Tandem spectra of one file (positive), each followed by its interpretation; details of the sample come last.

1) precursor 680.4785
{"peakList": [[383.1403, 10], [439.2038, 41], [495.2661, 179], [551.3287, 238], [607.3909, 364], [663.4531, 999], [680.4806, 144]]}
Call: [M+NH4]+ of C42H63O4P, probably Tris(2,4-di-tert-butylphenyl)phosphate, CC(C)(C)c1ccc(OP(=O)(Oc2ccc(C(C)(C)C)cc2C(C)(C)C)Oc2ccc(C(C)(C)C)cc2C(C)(C)C)c(C(C)(C)C)c1. Class: Organic phosphoric acids and derivatives. tR 452 s.
Peaks: 680.4806 C42H67NO4P+ (precursor); 663.4531 C42H64O4P+ loss of NH3; 607.3909 C38H56O4P+ loss of C4H11N; 551.3287 C34H48O4P+ loss of C8H19N; 495.2661 C30H40O4P+ loss of C12H27N; 439.2038 C26H32O4P+
Chance of each structure for C42H63O4P [M+NH4]+: Tris(2,4-di-tert-butylphenyl)phosphate, CC(C)(C)c1ccc(OP(=O)(Oc2ccc(C(C)(C)C)cc2C(C)(C)C)Oc2ccc(C(C)(C)C)cc2C(C)(C)C)c(C(C)(C)C)c1, p=0.73; tris(3,5-ditert-butylphenyl) phosphate, CC(C)(C)c1cc(OP(=O)(Oc2cc(C(C)(C)C)cc(C(C)(C)C)c2)Oc2cc(C(C)(C)C)cc(C(C)(C)C)c2)cc(C(C)(C)C)c1, p=0.04; not listed, p=0.23

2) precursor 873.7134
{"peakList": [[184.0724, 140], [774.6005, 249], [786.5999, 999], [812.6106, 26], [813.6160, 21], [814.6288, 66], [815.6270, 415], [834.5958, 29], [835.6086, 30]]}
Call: Tentative composition C49H97N2O10+. tR 420 s.

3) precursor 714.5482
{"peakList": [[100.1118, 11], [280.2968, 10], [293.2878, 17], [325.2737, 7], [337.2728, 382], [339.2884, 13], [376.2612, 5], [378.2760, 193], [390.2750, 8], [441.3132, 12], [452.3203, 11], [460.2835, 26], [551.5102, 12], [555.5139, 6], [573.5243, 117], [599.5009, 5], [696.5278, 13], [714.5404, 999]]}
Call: Tentative composition C40H77NO7P+. This scan alone may not settle the call. tR 416 s.
Peaks: 714.5404 C40H77NO7P+ (precursor); 573.5243 C38H69O3+ loss of C2H8NO4P; 460.2835 C23H43NO6P+; 378.2760 C19H41NO4P+; 337.2728 C21H37O3+

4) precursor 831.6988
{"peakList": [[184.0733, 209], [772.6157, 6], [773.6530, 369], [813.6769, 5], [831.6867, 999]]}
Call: Probably SM 42:1;O3, C47H95N2O7P, as [M+H]+. This scan alone may not settle the call. tR 450 s.
Peaks: 831.6867 C47H96N2O7P+ (precursor); 773.6530 C44H90N2O6P+ loss of C3H6O; 184.0733 C5H15NO4P+

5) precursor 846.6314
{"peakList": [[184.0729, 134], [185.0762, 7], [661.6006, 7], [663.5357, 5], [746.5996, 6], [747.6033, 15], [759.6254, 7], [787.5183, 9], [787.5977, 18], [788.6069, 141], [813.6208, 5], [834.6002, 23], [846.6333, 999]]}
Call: C50H89NO7P+; most likely C50H88NO7P as [M+H]+. No structure assigned. tR 423 s.
Peaks: 846.6333 C50H89NO7P+ (precursor); 788.6069 C48H85O6P+•; 787.5977 C48H84O6P+ loss of C2H5NO; 747.6033 C46H84O5P+ loss of C4H5NO2; 184.0729 C5H15NO4P+

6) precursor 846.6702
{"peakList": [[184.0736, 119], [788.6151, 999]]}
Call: Tentative composition C46H93N3O8P+. Another ion of the same compound would help confirm this. tR 440 s.
Peaks: 788.6151 C44H87NO8P+ loss of C2H6N2; 184.0736 C5H15NO4P+

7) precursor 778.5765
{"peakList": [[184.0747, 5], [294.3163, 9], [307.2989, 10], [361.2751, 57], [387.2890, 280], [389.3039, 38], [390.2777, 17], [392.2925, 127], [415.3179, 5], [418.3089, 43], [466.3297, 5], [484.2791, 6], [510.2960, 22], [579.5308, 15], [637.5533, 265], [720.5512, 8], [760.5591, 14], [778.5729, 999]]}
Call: A weak lead: PE O-40:6, C45H80NO7P, [M+H]+. tR 435 s.
Peaks: 778.5729 C45H81NO7P+ (precursor); 510.2960 C27H45NO6P+; 392.2925 C20H43NO4P+; 389.3039 C25H41O3+; 387.2890 C25H39O3+; 361.2751 C23H37O3+

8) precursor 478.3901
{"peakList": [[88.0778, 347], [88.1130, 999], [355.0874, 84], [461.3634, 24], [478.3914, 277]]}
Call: Tentative composition C29H52NO4+. Class: Steroids and steroid derivatives. tR 446 s.
Peaks: 478.3914 C29H52NO4+ (precursor); 88.1130 C5H14N+

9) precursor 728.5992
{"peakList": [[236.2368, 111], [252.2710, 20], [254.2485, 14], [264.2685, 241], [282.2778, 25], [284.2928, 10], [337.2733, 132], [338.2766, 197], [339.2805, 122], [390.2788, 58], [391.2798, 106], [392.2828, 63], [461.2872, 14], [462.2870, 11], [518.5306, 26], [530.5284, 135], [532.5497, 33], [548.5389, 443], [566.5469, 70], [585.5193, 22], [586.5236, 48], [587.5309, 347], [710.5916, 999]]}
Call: C42H82NO8+; most likely C42H81NO8 as [M+H]+. No structure assigned. Class: Sphingolipids. tR 406 s.
Peaks: 710.5916 C42H80NO7+ loss of H2O; 548.5389 C36H70NO2+ loss of C6H12O6; 530.5284 C36H68NO+ loss of C6H14O7; 390.2788 C27H36NO+; 337.2733 C21H37O3+; 264.2685 C18H34N+; 236.2368 C16H30N+

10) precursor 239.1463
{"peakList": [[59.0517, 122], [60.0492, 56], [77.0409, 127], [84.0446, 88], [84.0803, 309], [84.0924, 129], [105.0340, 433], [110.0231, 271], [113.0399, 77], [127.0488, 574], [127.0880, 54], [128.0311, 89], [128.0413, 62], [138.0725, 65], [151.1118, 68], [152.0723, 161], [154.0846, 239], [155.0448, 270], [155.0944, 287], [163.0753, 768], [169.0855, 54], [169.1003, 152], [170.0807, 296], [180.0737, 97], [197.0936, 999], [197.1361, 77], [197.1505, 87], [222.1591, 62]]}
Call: Small ions: 84.0803 C5H10N+, 84.0446 C4H6NO+. Possible markers: 84.0803 (lysine or pipecolate immonium). No formula scored well. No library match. tR 416 s.

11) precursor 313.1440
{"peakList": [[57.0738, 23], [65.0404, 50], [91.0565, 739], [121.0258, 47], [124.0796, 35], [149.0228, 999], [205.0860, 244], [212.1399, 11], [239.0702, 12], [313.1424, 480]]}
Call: [M+H]+ of C19H20O4; probably Benzyl butyl phthalate, CCCCOC(=O)c1ccccc1C(=O)OCc1ccccc1 or a near isomer. Class: Benzene and substituted derivatives. This scan alone may not settle the call. tR 454 s.
Peaks: 313.1424 C19H21O4+ (precursor); 205.0860 C12H13O3+ loss of C7H8O; 149.0228 C8H5O3+ loss of C11H16O
Chance of each structure for C19H20O4 [M+H]+: Benzyl butyl phthalate, CCCCOC(=O)c1ccccc1C(=O)OCc1ccccc1, p=0.80; not listed, p=0.20

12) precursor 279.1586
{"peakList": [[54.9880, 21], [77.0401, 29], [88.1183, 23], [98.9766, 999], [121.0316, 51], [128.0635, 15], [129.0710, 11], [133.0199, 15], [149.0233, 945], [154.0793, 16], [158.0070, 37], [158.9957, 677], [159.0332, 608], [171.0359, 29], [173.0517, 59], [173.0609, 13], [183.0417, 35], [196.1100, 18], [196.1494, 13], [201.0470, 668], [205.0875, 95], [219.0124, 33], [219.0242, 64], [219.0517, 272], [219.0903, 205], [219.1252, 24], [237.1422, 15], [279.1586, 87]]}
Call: Probably not a sample metabolite as such: calcium adduct ion, CaC10H27N2O4+. tR 454 s.

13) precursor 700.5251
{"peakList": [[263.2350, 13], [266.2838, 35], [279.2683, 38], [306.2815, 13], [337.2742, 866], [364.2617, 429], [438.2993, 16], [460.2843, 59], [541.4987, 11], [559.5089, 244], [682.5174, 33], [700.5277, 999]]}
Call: A weak lead: PE O-34:3, C39H74NO7P, [M+H]+. tR 400 s.
Peaks: 700.5277 C39H75NO7P+ (precursor); 559.5089 C37H67O3+ loss of C2H8NO4P; 460.2843 C23H43NO6P+; 337.2742 C21H37O3+; 279.2683 C19H35O+; 266.2838 C18H36N+

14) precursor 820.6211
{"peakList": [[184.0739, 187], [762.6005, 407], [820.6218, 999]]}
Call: Tentative composition C48H87NO7P+. This scan alone may not settle the call. tR 428 s.

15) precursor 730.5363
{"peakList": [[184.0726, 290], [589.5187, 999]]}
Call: Ion formula C40H77NO8P+; adduct and structure open. Class: Glycerophospholipids. tR 398 s.
Peaks: 589.5187 C38H69O4+ loss of C2H8NO4P; 184.0726 C5H15NO4P+

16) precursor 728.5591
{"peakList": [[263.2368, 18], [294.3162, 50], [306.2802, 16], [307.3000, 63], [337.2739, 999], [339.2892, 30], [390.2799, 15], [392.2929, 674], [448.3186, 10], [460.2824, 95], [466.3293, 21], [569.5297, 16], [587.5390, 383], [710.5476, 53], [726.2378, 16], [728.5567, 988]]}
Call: A weak lead: PE O-36:3, C41H78NO7P, [M+H]+. tR 436 s.
Peaks: 728.5567 C41H79NO7P+ (precursor); 710.5476 C41H77NO6P+ loss of H2O; 587.5390 C39H71O3+ loss of C2H8NO4P; 460.2824 C23H43NO6P+; 337.2739 C21H37O3+; 307.3000 C21H39O+; 294.3162 C20H40N+

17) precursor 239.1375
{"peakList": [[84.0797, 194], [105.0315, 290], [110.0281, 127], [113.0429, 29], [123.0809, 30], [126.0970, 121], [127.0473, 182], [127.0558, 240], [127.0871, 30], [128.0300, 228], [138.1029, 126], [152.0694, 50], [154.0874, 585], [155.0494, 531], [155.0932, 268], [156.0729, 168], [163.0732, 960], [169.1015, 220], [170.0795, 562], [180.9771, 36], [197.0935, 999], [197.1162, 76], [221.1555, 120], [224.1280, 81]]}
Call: No formula scored well. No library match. tR 454 s.

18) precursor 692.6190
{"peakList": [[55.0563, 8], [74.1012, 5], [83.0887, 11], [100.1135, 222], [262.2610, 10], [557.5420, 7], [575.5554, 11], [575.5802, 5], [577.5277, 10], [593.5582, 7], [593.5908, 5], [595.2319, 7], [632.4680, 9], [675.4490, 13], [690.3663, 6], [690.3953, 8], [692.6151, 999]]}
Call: Tentative composition C43H82NO5+. This scan alone may not settle the call. tR 455 s.

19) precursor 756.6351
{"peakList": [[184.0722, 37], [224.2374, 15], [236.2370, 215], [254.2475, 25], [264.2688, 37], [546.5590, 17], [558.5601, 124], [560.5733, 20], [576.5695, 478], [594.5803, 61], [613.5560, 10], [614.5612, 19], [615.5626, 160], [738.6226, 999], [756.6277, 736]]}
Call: Mass differences fit H2O to 738.6226, C6H12O6 to 576.5695. No formula scored well. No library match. tR 442 s.

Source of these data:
Species: Homo sapiens
Study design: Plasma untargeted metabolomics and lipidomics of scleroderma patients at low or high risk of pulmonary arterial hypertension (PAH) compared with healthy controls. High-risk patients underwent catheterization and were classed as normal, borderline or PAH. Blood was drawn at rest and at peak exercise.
Sample metadata: material: plasma; method: reversed-phase LC-MS, positive mode, QTOF; treatment: peak exercise; clinical group: scleroderma, high risk, borderline pulmonary pressures
Study: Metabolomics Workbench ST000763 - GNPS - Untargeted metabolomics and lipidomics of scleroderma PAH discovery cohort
